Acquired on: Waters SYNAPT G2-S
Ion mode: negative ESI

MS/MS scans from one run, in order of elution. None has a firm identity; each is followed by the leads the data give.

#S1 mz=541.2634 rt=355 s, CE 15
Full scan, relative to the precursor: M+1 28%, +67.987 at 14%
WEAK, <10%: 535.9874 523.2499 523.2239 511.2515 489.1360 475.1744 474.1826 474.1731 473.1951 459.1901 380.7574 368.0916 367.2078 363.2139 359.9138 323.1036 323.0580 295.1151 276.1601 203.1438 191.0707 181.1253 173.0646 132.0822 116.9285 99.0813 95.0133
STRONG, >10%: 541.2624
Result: Best ion formula, uncertain: C27H41O11-. This scan alone may not settle the call.

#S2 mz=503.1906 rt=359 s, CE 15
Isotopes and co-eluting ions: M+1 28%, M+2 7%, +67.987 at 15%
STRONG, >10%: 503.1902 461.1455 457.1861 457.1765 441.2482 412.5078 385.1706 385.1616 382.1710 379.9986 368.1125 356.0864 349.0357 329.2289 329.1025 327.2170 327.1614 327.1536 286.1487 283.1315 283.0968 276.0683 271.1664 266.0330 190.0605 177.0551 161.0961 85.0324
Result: Best ion formula, uncertain: C26H31O10-. This scan alone may not settle the call.

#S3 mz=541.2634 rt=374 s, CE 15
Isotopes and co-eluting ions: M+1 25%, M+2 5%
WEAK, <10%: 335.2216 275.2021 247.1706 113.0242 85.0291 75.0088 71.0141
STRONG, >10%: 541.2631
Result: Ranked ion formulas (unconfirmed): C27H41O11- (score 0.45, explains 100%). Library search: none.

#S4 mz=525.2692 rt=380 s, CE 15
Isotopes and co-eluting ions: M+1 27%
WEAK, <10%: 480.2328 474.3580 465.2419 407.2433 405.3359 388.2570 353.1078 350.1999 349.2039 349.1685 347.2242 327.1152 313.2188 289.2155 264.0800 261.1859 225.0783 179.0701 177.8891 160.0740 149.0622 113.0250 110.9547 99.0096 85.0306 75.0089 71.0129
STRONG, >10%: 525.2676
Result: Best ion formula, uncertain: C27H41O10-.
Fragment ions: 71.0129 C3H3O2- | 75.0089 C2H3O3- | 85.0306 C4H5O2- | 99.0096 C4H3O3- | 113.0250 C5H5O3- | 149.0622 C9H9O2- | 179.0701 C10H11O3- | 225.0783 C11H13O5- | 261.1859 C17H25O2- | 289.2155 C19H29O2- | 313.2188 C21H29O2- | 347.2242 C21H31O4- (loss of C6H10O6) | 349.1685 C19H25O6- (loss of C8H16O4) | 349.2039 C20H29O5- (loss of C7H12O5) | 407.2433 C23H35O6- (loss of C4H6O4) | 525.2676 precursor

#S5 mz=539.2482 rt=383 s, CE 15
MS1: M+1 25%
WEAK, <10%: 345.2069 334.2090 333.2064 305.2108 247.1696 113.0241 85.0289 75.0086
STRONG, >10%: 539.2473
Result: Best ion formula, uncertain: C27H39O11-. Another ion of the same compound would help confirm this.
Fragment ions: 75.0086 C2H3O3- | 85.0289 C4H5O2- | 113.0241 C5H5O3- | 247.1696 C16H23O2- | 305.2108 C19H29O3- | 333.2064 C20H29O4- | 345.2069 C21H29O4- (loss of C6H10O7) | 539.2473 precursor

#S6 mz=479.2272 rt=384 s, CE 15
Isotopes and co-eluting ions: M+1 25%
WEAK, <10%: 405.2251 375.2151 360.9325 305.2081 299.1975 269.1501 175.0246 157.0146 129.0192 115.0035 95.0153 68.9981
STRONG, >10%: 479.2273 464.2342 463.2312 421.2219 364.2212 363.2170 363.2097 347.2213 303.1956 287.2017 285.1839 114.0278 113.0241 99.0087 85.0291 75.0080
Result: Likely formula C25H36O9 ([M-H]-, ion C25H35O9-). This scan alone may not settle the call.
Possible structures for C25H36O9 [M-H]- (probability): 11-Oxo-androsterone glucuronide, CC12CC(=O)C3C(CCC4CC(OC5OC(C(=O)O)C(O)C(O)C5O)CCC43C)C1CCC2=O 0.13 | none of these 0.87
Fragment ions: 68.9981 C3HO2- | 75.0080 C2H3O3- | 85.0291 C4H5O2- | 95.0153 C5H3O2- | 99.0087 C4H3O3- | 113.0241 C5H5O3- | 115.0035 C4H3O4- | 129.0192 C5H5O4- | 157.0146 C6H5O5- | 175.0246 C6H7O6- | 285.1839 C19H25O2- (loss of C6H10O7) | 287.2017 C19H27O2- (loss of C6H8O7) | 303.1956 C19H27O3- (loss of C6H8O6) | 347.2213 C21H31O4- (loss of C4H4O5) | 363.2170 C21H31O5- (loss of C4H4O4) | 375.2151 C22H31O5- (loss of C3H4O4) | 405.2251 C23H33O6- (loss of C2H2O3) | 421.2219 C23H33O7- (loss of C2H2O2) | 479.2273 precursor

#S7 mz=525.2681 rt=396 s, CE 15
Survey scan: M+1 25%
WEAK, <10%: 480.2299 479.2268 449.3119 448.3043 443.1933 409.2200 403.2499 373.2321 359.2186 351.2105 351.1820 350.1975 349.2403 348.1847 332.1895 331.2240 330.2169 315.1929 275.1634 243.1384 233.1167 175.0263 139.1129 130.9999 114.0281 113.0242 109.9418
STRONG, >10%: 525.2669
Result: Best ion formula, uncertain: C27H41O10-. This scan alone may not settle the call.

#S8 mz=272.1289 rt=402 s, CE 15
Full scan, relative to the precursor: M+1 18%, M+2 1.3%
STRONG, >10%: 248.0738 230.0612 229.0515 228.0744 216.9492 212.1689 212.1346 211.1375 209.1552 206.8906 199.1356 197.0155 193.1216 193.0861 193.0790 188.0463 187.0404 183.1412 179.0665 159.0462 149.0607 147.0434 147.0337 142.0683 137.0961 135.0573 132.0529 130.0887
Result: Best ion formula, uncertain: C16H18NO3-. Much of the strong signal is not assigned to this ion.

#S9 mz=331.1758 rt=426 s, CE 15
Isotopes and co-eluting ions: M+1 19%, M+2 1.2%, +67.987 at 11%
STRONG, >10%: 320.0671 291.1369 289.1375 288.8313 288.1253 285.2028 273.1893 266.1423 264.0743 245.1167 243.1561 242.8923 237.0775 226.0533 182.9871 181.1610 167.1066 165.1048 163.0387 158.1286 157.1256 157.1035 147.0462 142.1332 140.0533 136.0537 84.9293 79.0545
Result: Best ion formula, uncertain: C16H27O7-. This scan alone may not settle the call. Much of the strong signal is not assigned to this ion.

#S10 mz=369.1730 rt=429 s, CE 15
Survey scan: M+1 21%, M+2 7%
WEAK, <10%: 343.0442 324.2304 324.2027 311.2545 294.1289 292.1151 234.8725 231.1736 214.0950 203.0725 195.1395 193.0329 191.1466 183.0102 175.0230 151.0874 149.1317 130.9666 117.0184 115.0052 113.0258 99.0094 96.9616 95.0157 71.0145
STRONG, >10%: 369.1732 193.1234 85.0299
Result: [M-H]- of C19H30O5S, probably epiandrosterone sulfate, CC12CCC3C(CCC4CC(OS(=O)(=O)O)CCC43C)C1CCC2=O. Class: Steroids and steroid derivatives. This scan alone may not settle the call.
Possible structures for C19H30O5S [M-H]- (probability): epiandrosterone sulfate, CC12CCC3C(CCC4CC(OS(=O)(=O)O)CCC43C)C1CCC2=O 0.73 | 4-androsten-3beta,17beta-diol 17-sulfate, CC12CCC(O)C=C1CCC1C2CCC2(C)C(OS(=O)(=O)O)CCC12 0.04 | none of these 0.23
Fragment ions: 71.0145 C3H3O2- | 85.0299 C4H5O2- | 96.9616 HO4S- hydrogen sulfate | 99.0094 C4H3O3- | 113.0258 C5H5O3- | 115.0052 C4H3O4- | 117.0184 C4H5O4- | 175.0230 C10H7OS- (loss of C9H22O4) | 191.1466 C10H23OS- (loss of C9H6O4) | 193.0329 C10H9O2S- (loss of C9H20O3) | 193.1234 C12H17O2- (loss of C7H12O3S) | 195.1395 C12H19O2- (loss of C7H10O3S) | 203.0725 C12H11O3- (loss of C7H18O2S) | 231.1736 C16H23O- (loss of C3H6O4S) | 369.1732 precursor

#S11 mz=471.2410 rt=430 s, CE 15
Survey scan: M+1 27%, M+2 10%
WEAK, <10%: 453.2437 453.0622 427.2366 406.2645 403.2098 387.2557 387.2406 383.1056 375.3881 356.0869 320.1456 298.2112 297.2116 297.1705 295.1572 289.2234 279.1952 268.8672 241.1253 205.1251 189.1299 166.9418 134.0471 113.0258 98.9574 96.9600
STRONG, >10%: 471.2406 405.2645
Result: Likely formula C24H40O7S ([M-H]-, ion C24H39O7S-). Class: Steroids and steroid derivatives. This scan alone may not settle the call.
Possible structures for C24H40O7S [M-H]- (probability): Ursodeoxycholic acid 3-sulfate, CC(CCC(=O)O)C1CCC2C3C(O)CC4CC(OS(=O)(=O)O)CCC4(C)C3CCC12C 0.04 | 3-Ketopetromyzonol sulfate, CC(CCCOS(=O)(=O)O)C1CCC2C3C(O)CC4CC(=O)CCC4(C)C3CC(O)C12C 0.04 | deoxycholic acid 12-sulfate, CC(CCC(=O)O)C1CCC2C3CCC4CC(O)CCC4(C)C3CC(OS(=O)(=O)O)C12C 0.04 | Chenodeoxycholic acid sulfate, CC(CCC(=O)O)C1CCC2C3C(OS(=O)(=O)O)CC4CC(O)CCC4(C)C3CCC12C 0.03 | none of these 0.85
Fragment ions: 96.9600 HO4S- | 113.0258 C5H5O3- | 189.1299 C13H17O- | 205.1251 C13H17O2- | 279.1952 C17H27O3- (loss of C7H12O4S) | 289.2234 C16H33O2S- (loss of C8H6O5) | 297.1705 C16H25O5- (loss of C8H14O2S) | 387.2406 C20H35O7- (loss of C4H4S) | 403.2098 C23H31O6- (loss of CH8OS) | 405.2645 C24H37O5- (loss of H2O2S) | 471.2406 precursor

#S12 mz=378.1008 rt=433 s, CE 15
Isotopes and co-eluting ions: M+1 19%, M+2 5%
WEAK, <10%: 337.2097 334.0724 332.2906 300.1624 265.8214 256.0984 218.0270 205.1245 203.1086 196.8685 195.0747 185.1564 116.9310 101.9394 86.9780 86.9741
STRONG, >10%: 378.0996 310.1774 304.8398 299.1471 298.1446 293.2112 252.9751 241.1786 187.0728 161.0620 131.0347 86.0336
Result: Likely formula C18H21NO6S ([M-H]-, ion C18H20NO6S-). This scan alone may not settle the call.
Fragment ions: 131.0347 C5H7O4- | 161.0620 C10H9O2- | 203.1086 C13H15O2- (loss of C5H5NO4S) | 205.1245 C13H17O2- (loss of C5H3NO4S) | 218.0270 C11H8NO2S- (loss of C7H12O4) | 256.0984 C15H14NO3- (loss of C3H6O3S) | 298.1446 C18H20NO3- (loss of SO3) | 378.0996 precursor

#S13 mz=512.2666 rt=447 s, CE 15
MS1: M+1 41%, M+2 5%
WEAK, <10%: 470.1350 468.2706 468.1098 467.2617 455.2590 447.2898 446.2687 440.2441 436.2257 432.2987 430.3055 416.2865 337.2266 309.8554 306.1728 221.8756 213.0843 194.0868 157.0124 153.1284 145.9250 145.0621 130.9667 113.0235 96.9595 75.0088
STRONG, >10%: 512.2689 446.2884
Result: Ion formula C26H42NO7S-; adduct and structure open. This scan alone may not settle the call.

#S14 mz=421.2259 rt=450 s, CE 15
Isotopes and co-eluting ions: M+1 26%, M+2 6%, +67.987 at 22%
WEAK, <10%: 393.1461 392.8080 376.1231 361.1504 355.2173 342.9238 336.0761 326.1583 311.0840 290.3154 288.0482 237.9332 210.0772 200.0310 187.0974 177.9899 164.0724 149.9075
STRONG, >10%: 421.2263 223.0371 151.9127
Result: Best ion formula, uncertain: C20H37O7S-. This scan alone may not settle the call.

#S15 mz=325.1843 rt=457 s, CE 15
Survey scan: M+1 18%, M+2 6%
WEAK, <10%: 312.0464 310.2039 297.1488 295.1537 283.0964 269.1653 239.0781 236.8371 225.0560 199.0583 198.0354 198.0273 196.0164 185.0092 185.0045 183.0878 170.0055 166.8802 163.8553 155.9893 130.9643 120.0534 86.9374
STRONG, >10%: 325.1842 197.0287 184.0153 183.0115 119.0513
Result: Likely formula C18H30O3S ([M-H]-, ion C18H29O3S-). Class: Benzene and substituted derivatives. This scan alone may not settle the call.
Possible structures for C18H30O3S [M-H]- (probability): 4-dodecan-6-ylbenzenesulfonic acid, CCCCCCC(CCCCC)c1ccc(S(=O)(=O)O)cc1 0.21 | 4-dodecan-3-ylbenzenesulfonic acid, CCCCCCCCCC(CC)c1ccc(S(=O)(=O)O)cc1 0.12 | 4-dodecan-5-ylbenzenesulfonic acid, CCCCCCCC(CCCC)c1ccc(S(=O)(=O)O)cc1 0.10 | Dodecylbenzenesulfonic acid, CCCCCCCCCCCCc1ccc(S(=O)(=O)O)cc1 0.04 | 4-dodecan-4-ylbenzenesulfonic acid, CCCCCCCCC(CCC)c1ccc(S(=O)(=O)O)cc1 0.03 | none of these 0.50
Fragment ions: 119.0513 C8H7O- | 183.0115 C8H7O3S- (loss of C10H22) | 197.0287 C9H9O3S- (loss of C9H20) | 325.1842 precursor
